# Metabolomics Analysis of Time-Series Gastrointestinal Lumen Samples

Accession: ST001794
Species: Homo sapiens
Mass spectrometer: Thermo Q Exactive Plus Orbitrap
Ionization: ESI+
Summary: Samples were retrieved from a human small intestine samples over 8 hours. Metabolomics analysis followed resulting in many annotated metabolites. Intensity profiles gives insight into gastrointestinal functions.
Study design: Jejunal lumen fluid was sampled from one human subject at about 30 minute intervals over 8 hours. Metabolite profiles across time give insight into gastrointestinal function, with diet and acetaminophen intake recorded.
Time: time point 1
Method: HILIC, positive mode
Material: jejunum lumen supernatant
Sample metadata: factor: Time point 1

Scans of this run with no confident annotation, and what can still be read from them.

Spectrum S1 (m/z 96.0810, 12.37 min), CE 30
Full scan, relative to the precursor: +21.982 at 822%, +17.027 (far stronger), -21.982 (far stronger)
96.081 100 C6H10N+ precursor
81.057 23
79.055 6 C6H7+ (NH3 lost)
68.089 3
Ion C6H10N+, likely [M+H]+ of C6H9N; structure open. (p = 0.78).
Chance of each structure for C6H9N [M+H]+: 2,5-Dimethyl-1H-pyrrole, Cc1ccc(C)[nH]1 (0.24); none of these (0.76)

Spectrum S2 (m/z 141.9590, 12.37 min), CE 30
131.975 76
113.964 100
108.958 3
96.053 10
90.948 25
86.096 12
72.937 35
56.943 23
Reads as inorganic or metal-containing ion. (p = 0.80)

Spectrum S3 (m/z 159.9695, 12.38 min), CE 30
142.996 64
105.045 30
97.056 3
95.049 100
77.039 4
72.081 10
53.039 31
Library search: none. No confident formula. The spectrum may be mixed.

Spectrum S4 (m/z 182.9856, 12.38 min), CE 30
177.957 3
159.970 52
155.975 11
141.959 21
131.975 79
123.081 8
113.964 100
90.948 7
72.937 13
Reads as inorganic or metal-containing ion. (p = 0.80)

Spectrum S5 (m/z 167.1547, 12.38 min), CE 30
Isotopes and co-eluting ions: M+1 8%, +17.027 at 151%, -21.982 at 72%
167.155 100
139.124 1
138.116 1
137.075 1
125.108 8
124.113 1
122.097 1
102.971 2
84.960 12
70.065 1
The ion is C10H19N2+.

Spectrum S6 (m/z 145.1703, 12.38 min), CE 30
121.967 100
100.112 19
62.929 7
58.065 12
Best ion formula, uncertain: C8H21N2+. Much of the strong signal is not assigned to this ion. The spectrum may be mixed.

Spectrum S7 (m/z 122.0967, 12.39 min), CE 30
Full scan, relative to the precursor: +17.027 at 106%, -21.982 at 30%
122.097 100 C8H12N+ precursor
107.074 1 C7H9N+•
79.055 1 C6H7+ (C2H5N lost)
Ion C8H12N+, likely [M+H]+ of C8H11N; structure open. This scan alone may not settle the call. (p = 0.73).
Chance of each structure for C8H11N [M+H]+: 2,4,6-Trimethylpyridine, Cc1cc(C)nc(C)c1 (0.35); 2,6-Xylidine, Cc1cccc(C)c1N (0.04); 2-ethyl-6-methylpyridine, CCc1cccc(C)n1 (0.03); none of these (0.58)

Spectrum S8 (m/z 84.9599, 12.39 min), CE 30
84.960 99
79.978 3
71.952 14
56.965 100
Reads as inorganic or metal-containing ion. This scan alone may not settle the call. (p = 0.78)

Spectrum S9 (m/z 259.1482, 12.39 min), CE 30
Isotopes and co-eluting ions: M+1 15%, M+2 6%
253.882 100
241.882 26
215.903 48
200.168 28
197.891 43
Reads as inorganic or metal-containing ion. This scan alone may not settle the call. (p = 0.78)

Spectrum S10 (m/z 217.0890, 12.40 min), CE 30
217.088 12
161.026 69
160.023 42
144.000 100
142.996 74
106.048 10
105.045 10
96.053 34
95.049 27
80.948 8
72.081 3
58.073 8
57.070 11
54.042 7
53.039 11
Likely magnesium adduct ion: MgC4H16N3O4Na+. (p = 0.55)

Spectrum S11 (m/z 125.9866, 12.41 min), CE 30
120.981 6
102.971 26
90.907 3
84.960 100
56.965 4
Likely calcium adduct ion: CaC3H4NO2+. (p = 0.65)

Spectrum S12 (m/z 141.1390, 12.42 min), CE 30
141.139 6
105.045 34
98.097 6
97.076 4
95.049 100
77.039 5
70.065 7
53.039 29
Ion C8H17N2+, likely [M+H]+ of C8H16N2; structure open. Much of the strong signal is not assigned to this ion. The spectrum may be mixed.

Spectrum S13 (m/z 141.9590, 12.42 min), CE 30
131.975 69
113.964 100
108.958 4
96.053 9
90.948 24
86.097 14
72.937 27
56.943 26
Reads as inorganic or metal-containing ion. (p = 0.80)

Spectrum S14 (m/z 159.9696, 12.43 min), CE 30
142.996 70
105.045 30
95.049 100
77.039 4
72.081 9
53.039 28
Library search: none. No confident formula. The spectrum may be mixed.

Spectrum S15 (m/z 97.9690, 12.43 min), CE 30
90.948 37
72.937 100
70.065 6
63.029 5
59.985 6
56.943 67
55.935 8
Reads as inorganic or metal-containing ion. (p = 0.80)

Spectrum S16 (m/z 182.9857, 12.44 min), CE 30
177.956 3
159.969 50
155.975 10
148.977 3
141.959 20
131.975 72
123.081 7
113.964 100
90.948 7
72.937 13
Reads as inorganic or metal-containing ion. (p = 0.80)

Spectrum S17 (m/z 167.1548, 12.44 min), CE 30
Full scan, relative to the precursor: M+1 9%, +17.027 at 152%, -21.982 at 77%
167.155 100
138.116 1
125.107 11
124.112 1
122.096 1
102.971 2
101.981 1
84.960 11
The ion is C10H19N2+.

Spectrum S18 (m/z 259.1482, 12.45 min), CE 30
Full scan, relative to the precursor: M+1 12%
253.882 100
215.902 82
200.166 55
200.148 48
Reads as inorganic or metal-containing ion. This scan alone may not settle the call. (p = 0.78)

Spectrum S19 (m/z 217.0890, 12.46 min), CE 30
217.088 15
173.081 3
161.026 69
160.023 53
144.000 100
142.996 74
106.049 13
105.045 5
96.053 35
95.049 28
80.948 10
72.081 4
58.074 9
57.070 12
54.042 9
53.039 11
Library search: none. No confident formula. Neutral losses: C4H8 to 161.026. Small ions: 95.049 C6H7O+, 57.070 C4H9+, 53.039 C4H5+.

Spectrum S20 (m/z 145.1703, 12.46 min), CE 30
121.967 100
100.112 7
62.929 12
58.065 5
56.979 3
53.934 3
Best ion formula, uncertain: C8H21N2+. Much of the strong signal is not assigned to this ion. The spectrum may be mixed.

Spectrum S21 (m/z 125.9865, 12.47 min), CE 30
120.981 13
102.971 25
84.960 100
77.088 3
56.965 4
Likely calcium adduct ion: CaC3H4NO2+. (p = 0.65)

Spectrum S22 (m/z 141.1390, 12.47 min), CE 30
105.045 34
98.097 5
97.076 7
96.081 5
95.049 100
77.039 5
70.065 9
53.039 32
Ion C8H17N2+, likely [M+H]+ of C8H16N2; structure open. Much of the strong signal is not assigned to this ion. The spectrum may be mixed.
